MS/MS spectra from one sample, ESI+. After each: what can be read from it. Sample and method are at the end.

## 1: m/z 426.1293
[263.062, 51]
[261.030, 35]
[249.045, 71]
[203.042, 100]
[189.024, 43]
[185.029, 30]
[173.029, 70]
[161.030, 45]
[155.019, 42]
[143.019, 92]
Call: Candidate ion formulas, none certain: C18H26ClNNaO7+, score 0.10. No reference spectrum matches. Eluted at 0.2 min.

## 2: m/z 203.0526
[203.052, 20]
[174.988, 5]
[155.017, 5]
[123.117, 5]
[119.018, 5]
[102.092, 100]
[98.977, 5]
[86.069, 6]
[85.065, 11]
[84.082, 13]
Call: Formula: undetermined. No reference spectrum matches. Eluted at 0.2 min.

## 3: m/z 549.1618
[549.161, 100] [C24H30NaO13+ precursor]
[341.159, 11]
[339.145, 9] [C17H23O7+]
[337.105, 12] [C18H18NaO5+]
[251.126, 7]
[233.080, 9]
[209.080, 9]
[193.085, 7]
[181.049, 8] [C9H9O4+]
[137.061, 9]
Call: Best ion formula, uncertain: C24H30NaO13+. Another ion of the same compound would help confirm this. Confidence 0.73. Eluted at 4.2 min.

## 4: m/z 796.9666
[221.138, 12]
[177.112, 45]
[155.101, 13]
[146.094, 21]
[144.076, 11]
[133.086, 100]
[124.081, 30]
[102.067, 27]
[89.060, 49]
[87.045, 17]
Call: Low-mass fragments fit 89.060 C4H9O2+, 87.045 C4H7O2+. Formula: undetermined. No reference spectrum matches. Eluted at 5.4 min.

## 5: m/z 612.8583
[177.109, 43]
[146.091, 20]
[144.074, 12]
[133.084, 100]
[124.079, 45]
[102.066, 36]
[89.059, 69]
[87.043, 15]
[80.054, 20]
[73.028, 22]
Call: Low-mass fragments fit 89.059 C4H9O2+, 87.043 C4H7O2+, 73.028 C3H5O2+. Formula: undetermined. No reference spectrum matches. Eluted at 5.5 min.

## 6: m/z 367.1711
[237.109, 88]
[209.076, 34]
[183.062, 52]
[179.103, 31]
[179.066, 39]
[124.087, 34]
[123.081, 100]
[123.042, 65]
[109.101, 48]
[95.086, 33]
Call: Low-mass fragments fit 95.086 C7H11+. Formula: undetermined. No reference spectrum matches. Eluted at 10.4 min.

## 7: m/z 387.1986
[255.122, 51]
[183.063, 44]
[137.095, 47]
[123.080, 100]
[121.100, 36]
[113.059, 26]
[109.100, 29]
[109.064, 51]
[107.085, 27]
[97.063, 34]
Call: Formula: undetermined. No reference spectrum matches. Eluted at 11.4 min.

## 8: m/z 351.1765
[351.176, 47] [C17H28NaO6+ precursor]
[349.196, 45]
[349.158, 35]
[293.134, 100] [C14H22NaO5+ (C3H6O lost)]
[291.155, 27] [C15H24NaO4+ (C2H4O2 lost)]
[237.111, 35]
[235.094, 69] [C11H16NaO4+ (C6H12O2 lost)]
[223.093, 35]
[193.083, 25]
[181.083, 26]
Call: Likely formula C17H28O6 ([M+Na]+, ion C17H28NaO6+). Confidence 0.81. Eluted at 12.7 min.

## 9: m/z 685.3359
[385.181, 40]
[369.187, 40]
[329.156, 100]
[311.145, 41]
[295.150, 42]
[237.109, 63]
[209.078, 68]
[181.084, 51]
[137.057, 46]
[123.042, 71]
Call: Candidate ion formulas, none certain: C39H50NaO9+, score 0.10. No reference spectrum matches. Eluted at 12.9 min.

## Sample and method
Mass spectrometer: maXis
Sample: run type: blank; method: C18 RP-UHPLC, positive ESI, Bruker maXis Impact HD
Data set: feeding study
Accession: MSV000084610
